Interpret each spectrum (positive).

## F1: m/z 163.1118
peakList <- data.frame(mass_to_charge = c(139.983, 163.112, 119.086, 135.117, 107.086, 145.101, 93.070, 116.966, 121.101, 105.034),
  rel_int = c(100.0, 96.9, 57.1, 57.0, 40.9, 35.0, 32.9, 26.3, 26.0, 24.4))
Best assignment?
The ion is C11H15O+. Confidence 1.00. Eluted at 156 s.
Fragment ions: 163.112 C11H15O+ (precursor) | 145.101 C11H13+ | 135.117 C10H15+ | 121.101 C9H13+ | 119.086 C9H11+ | 107.086 C8H11+ | 105.034 C7H5O+ | 93.070 C7H9+

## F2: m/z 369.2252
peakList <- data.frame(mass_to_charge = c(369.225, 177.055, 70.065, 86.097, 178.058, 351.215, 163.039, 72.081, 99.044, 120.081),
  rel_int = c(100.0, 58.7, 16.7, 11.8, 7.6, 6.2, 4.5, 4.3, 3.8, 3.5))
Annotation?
Mass differences fit H2O to 351.215. Fragments with one fitting formula: 120.081 C8H10N+, 99.044 C5H7O2+, 86.097 C5H12N+, 72.081 C4H10N+, 70.065 C4H8N+. Eluted at 158 s.

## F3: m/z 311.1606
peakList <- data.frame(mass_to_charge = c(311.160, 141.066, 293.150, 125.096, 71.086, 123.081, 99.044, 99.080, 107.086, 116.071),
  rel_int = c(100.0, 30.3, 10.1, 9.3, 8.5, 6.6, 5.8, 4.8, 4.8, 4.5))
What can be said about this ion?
Ion C15H23N2O5+, likely [M+H]+ of C15H22N2O5; structure open. This scan alone may not settle the call. Confidence 0.72. Eluted at 158 s.
Fragment ions: 311.160 C15H23N2O5+ (precursor) | 293.150 C15H21N2O4+ | 141.066 C6H9N2O2+ | 125.096 C8H13O+ | 123.081 C8H11O+ | 116.071 C5H10NO2+ | 107.086 C8H11+ | 99.080 C6H11O+ | 99.044 C5H7O2+ | 71.086 C5H11+
